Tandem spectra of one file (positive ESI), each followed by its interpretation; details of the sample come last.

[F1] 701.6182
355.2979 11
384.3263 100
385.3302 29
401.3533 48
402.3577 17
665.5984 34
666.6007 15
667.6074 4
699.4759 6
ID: Tentative composition C44H81N2O4+. Class: Fatty Acyls. Elutes at 9.1 min.
Candidates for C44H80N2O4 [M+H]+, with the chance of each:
- CCCCCCC(O)CCCCCCCCCCC(=O)NCc1cccc(CNC(=O)CCCCCCCCCCC(O)CCCCCC)c1: 28%
- CCCCCCC(O)CCCCCCCCCCC(=O)NCc1ccc(CNC(=O)CCCCCCCCCCC(O)CCCCCC)cc1: 17%
- CCCCCCCC(O)CCCCCCCCCC(=O)NCc1cccc(CNC(=O)CCCCCCCCCC(O)CCCCCCC)c1: 3%
- not listed: 52%
Peak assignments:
- 355.2979 = C25H39O+
- 384.3263 = C26H42NO+
- 401.3533 = C26H45N2O+
- 665.5984 = C44H77N2O2+ (loss of 2 H2O)

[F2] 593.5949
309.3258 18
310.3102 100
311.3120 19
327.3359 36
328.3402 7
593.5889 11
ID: Likely CCCCCCCCCCCCCCCCCC(=O)NCCNC(=O)CCCCCCCCCCCCCCCCC or a close isomer (C38H76N2O2, [M+H]+). Elutes at 11.4 min.
Candidates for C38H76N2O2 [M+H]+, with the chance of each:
- CCCCCCCCCCCCCCCCCC(=O)NCCNC(=O)CCCCCCCCCCCCCCCCC: 75%
- not listed: 25%
Peak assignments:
- 309.3258 = C20H41N2+
- 310.3102 = C20H40NO+
- 327.3359 = C20H43N2O+

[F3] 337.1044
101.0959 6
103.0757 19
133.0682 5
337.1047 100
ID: Likely Diethylene glycol dibenzoate, O=C(OCCOCCOC(=O)c1ccccc1)c1ccccc1 (C18H18O5, [M+Na]+). This scan alone may not settle the call. Elutes at 6.0 min.
Candidates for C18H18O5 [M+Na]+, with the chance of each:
- Diethylene glycol dibenzoate, O=C(OCCOCCOC(=O)c1ccccc1)c1ccccc1: 72%
- not listed: 28%
Peak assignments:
- 101.0959 = C6H13O+
- 103.0757 = C5H11O2+
- 337.1047 = C18H18NaO5+ (precursor)

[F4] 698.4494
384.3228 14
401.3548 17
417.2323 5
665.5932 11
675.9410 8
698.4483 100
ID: Likely siloxane background ion. This scan alone may not settle the call. Elutes at 9.5 min.

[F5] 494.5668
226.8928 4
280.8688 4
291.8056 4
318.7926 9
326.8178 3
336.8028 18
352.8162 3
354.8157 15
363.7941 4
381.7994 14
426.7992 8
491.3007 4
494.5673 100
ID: Likely inorganic or metal-containing ion. Elutes at 11.8 min.

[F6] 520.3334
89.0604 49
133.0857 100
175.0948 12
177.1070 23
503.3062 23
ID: Likely undecaethylene glycol, OCCOCCOCCOCCOCCOCCOCCOCCOCCOCCOCCO (C22H46O12, [M+NH4]+). Elutes at 3.2 min.
Candidates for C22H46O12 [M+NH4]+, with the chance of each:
- undecaethylene glycol, OCCOCCOCCOCCOCCOCCOCCOCCOCCOCCOCCO: 89%
- not listed: 11%
Peak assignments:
- 89.0604 = C4H9O2+ (piece *CCOCCO)
- 133.0857 = C6H13O3+ (piece *CCOCCOCCO)
- 503.3062 = C22H47O12+ (loss of NH3)

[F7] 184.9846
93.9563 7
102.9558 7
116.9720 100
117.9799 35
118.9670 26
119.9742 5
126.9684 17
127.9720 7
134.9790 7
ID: Likely inorganic or metal-containing ion. Elutes at 11.0 min.

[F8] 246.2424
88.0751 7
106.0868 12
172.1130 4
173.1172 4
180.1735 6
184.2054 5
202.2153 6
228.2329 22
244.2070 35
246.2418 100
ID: The ion is C14H32NO2+. Elutes at 4.6 min.
Candidates, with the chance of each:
- Myristic acid, CCCCCCCCCCCCCC(=O)O as [M+NH4]+: 30%
- 2-[decyl(2-hydroxyethyl)amino]ethanol, CCCCCCCCCCN(CCO)CCO as [M+H]+: 6%
- not listed: 64%
Peak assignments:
- 88.0751 = C4H10NO+ (loss of C10H22O)
- 106.0868 = C4H12NO2+ (loss of C10H20)
- 180.1735 = C12H22N+ (loss of C2H10O2)
- 184.2054 = C12H26N+ (loss of C2H6O2)
- 202.2153 = C12H28NO+ (loss of C2H4O)
- 228.2329 = C14H30NO+ (loss of H2O)
- 246.2418 = C14H32NO2+ (precursor)

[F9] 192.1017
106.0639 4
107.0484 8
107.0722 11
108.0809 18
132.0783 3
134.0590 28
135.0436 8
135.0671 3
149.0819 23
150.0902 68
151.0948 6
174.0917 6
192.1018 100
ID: The ion is C11H14NO2+. Elutes at 2.5 min.

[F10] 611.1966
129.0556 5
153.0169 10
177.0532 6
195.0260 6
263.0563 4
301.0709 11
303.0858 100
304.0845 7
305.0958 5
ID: Tentatively Hesperidin, COc1ccc(C2CC(=O)c3c(O)cc(OC4OC(COC5OC(C)C(O)C(O)C5O)C(O)C(O)C4O)cc3O2)cc1O or a related isomer (C28H34O15, [M+H]+). Class: Flavonoids. Elutes at 3.6 min.
Candidates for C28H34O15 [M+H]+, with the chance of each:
- Hesperidin, COc1ccc(C2CC(=O)c3c(O)cc(OC4OC(COC5OC(C)C(O)C(O)C5O)C(O)C(O)C4O)cc3O2)cc1O: 52%
- Neohesperidin, COc1ccc(C2CC(=O)c3c(O)cc(OC4OC(CO)C(O)C(O)C4OC4OC(C)C(O)C(O)C4O)cc3O2)cc1O: 15%
- not listed: 33%
Peak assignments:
- 263.0563 = C13H11O6+
- 301.0709 = C16H13O6+
- 303.0858 = C16H15O6+
- 305.0958 = C23H13O+

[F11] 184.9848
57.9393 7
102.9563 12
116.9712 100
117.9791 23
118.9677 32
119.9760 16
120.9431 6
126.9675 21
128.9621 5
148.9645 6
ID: Likely inorganic or metal-containing ion. Elutes at 11.5 min.

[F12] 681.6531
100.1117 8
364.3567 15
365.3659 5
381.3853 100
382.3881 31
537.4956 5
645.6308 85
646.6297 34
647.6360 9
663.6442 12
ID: Tentatively CCCCCCC(O)CCCCCCCCCCC(=O)NCCCCCCNC(=O)CCCCCCCCCCC(O)CCCCCC or a related isomer (C42H84N2O4, [M+H]+). Class: Fatty Acyls. Elutes at 9.1 min.
Candidates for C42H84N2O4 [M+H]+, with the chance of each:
- CCCCCCC(O)CCCCCCCCCCC(=O)NCCCCCCNC(=O)CCCCCCCCCCC(O)CCCCCC: 51%
- CCCCCCCCC(O)CCCCCCCCC(=O)NCCCCCCNC(=O)CCCCCCCCC(O)CCCCCCCC: 4%
- not listed: 45%
Peak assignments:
- 100.1117 = C6H14N+
- 364.3567 = C24H46NO+
- 381.3853 = C24H49N2O+
- 537.4956 = C33H65N2O3+ (loss of C9H20O)
- 645.6308 = C42H81N2O2+ (loss of 2 H2O)

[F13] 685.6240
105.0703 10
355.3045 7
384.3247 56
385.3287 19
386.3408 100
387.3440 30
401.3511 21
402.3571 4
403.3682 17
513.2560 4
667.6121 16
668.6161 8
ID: Tentative composition C44H81N2O3+. Elutes at 10.6 min.
Candidates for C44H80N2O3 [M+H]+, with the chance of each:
- CCCCCCCCCCCCCCCCCC(=O)NCc1cccc(CNC(=O)CCCCCCCCCCC(O)CCCCCC)c1: 26%
- not listed: 74%
Peak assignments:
- 105.0703 = C8H9+
- 384.3247 = C26H42NO+
- 386.3408 = C26H44NO+
- 401.3511 = C26H45N2O+
- 403.3682 = C26H47N2O+
- 667.6121 = C44H79N2O2+ (loss of H2O)

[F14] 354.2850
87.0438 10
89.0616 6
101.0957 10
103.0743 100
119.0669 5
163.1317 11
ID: Tentative composition C17H40NO6+. Class: Organooxygen compounds. Elutes at 6.0 min.
Candidates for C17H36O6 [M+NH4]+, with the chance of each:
- CCCCOCCOCCOCOCCOCCOCCCC: 50%
- not listed: 50%
Peak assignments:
- 87.0438 = C4H7O2+
- 101.0957 = C6H13O+
- 103.0743 = C5H11O2+

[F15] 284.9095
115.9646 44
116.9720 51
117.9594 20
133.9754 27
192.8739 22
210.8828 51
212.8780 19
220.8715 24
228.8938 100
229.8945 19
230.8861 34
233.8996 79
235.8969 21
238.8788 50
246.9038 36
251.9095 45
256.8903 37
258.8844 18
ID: Likely inorganic or metal-containing ion. Elutes at 10.4 min.

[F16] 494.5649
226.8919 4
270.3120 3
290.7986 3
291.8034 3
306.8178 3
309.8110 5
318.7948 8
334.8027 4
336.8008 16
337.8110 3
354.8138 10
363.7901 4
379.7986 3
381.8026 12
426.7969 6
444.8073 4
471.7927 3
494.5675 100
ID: Likely inorganic or metal-containing ion. Elutes at 10.6 min.

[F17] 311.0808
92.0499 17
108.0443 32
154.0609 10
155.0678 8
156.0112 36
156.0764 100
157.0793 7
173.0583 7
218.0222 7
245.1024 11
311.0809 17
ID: Likely Sulfadimethoxine, COc1cc(NS(=O)(=O)c2ccc(N)cc2)nc(OC)n1 (C12H14N4O4S, [M+H]+). Class: Benzene and substituted derivatives. Elutes at 3.9 min.
Candidates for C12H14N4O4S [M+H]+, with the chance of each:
- Sulfadimethoxine, COc1cc(NS(=O)(=O)c2ccc(N)cc2)nc(OC)n1: 79%
- sulphamoprine, COc1cc(OC)nc(NS(=O)(=O)c2ccc(N)cc2)n1: 9%
- Sulfadoxine, COc1ncnc(NS(=O)(=O)c2ccc(N)cc2)c1OC: 5%
- not listed: 7%
Peak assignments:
- 92.0499 = C6H6N+ (piece *c1ccc(N)cc1)
- 108.0443 = C6H6NO+
- 154.0609 = C6H8N3O2+ (piece *Nc1cc(OC)nc(OC)n1)
- 156.0112 = C6H6NO2S+ (piece *S(=O)(=O)c1ccc(N)cc1)
- 156.0764 = C6H10N3O2+ (piece *Nc1cc(OC)nc(OC)n1)
- 218.0222 = C6H8N3O4S+ (piece *S(=O)(=O)Nc1cc(OC)nc(OC)n1)
- 245.1024 = C12H13N4O2+ (loss of H2O2S)
- 311.0809 = C12H15N4O4S+ (precursor)

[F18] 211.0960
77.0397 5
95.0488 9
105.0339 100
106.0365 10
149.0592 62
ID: Likely 2-(2-Hydroxyethoxy)ethyl benzoate, O=C(OCCOCCO)c1ccccc1 (C11H14O4, [M+H]+). Elutes at 3.7 min.
Candidates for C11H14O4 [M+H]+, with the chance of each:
- 2-(2-Hydroxyethoxy)ethyl benzoate, O=C(OCCOCCO)c1ccccc1: 75%
- not listed: 25%
Peak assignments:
- 95.0488 = C6H7O+ (loss of C5H8O3)
- 105.0339 = C7H5O+ benzoyl
- 149.0592 = C9H9O2+ (piece *CCOC(=O)c1ccccc1)

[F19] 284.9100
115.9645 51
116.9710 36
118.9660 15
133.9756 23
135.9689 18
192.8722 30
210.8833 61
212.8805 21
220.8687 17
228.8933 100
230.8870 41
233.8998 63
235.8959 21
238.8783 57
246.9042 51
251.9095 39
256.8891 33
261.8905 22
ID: Likely inorganic or metal-containing ion. Elutes at 11.4 min.

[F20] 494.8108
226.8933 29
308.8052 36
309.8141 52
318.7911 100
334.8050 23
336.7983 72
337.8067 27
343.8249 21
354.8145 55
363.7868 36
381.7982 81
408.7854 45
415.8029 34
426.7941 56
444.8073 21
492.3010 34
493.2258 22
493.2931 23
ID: Likely inorganic or metal-containing ion. Elutes at 11.3 min.

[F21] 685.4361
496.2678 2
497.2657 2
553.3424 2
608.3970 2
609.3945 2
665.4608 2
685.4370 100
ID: Likely Tris(2,4-di-tert-butylphenyl)phosphate, CC(C)(C)c1ccc(OP(=O)(Oc2ccc(C(C)(C)C)cc2C(C)(C)C)Oc2ccc(C(C)(C)C)cc2C(C)(C)C)c(C(C)(C)C)c1 (C42H63O4P, [M+Na]+). Another ion of the same compound would help confirm this. Elutes at 11.3 min.
Peak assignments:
- 496.2678 = C28H42NaO4P+•
- 685.4370 = C42H63NaO4P+ (precursor)

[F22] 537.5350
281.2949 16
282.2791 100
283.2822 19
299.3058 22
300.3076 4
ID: Tentatively N-[2-(hexadecanoylamino)ethyl]hexadecanamide, CCCCCCCCCCCCCCCC(=O)NCCNC(=O)CCCCCCCCCCCCCCC or a related isomer (C34H68N2O2, [M+H]+). Elutes at 11.3 min.
Candidates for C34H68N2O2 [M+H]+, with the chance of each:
- N-[2-(hexadecanoylamino)ethyl]hexadecanamide, CCCCCCCCCCCCCCCC(=O)NCCNC(=O)CCCCCCCCCCCCCCC: 66%
- not listed: 34%
Peak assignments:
- 281.2949 = C18H37N2+
- 282.2791 = C18H36NO+
- 299.3058 = C18H39N2O+

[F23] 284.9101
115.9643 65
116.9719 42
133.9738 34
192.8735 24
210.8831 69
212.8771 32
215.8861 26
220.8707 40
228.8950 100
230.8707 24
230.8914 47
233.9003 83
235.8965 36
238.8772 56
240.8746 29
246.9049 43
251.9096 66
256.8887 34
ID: Likely inorganic or metal-containing ion. Elutes at 10.9 min.

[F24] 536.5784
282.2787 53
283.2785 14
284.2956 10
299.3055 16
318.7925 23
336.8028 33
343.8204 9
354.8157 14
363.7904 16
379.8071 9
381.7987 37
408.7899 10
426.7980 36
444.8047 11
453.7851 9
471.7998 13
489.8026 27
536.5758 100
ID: Likely inorganic or metal-containing ion. Elutes at 11.9 min.

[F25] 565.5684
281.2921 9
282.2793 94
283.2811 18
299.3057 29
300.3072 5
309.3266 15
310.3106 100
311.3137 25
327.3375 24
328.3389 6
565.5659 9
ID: Likely N-[2-(hexadecanoylamino)ethyl]octadecanamide, CCCCCCCCCCCCCCCCCC(=O)NCCNC(=O)CCCCCCCCCCCCCCC or a close isomer (C36H72N2O2, [M+H]+). Elutes at 9.4 min.
Candidates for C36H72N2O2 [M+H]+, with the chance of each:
- N-[2-(hexadecanoylamino)ethyl]octadecanamide, CCCCCCCCCCCCCCCCCC(=O)NCCNC(=O)CCCCCCCCCCCCCCC: 73%
- not listed: 27%
Peak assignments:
- 282.2793 = C18H36NO+
- 299.3057 = C18H39N2O+
- 309.3266 = C20H41N2+
- 310.3106 = C20H40NO+
- 327.3375 = C20H43N2O+
- 565.5659 = C36H73N2O2+ (precursor)

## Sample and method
Acquired on: maXis
Sample: method: C18 LC-MS/MS positive mode, maXis; run type: blank
Data set: Leptospira-media-test
Repository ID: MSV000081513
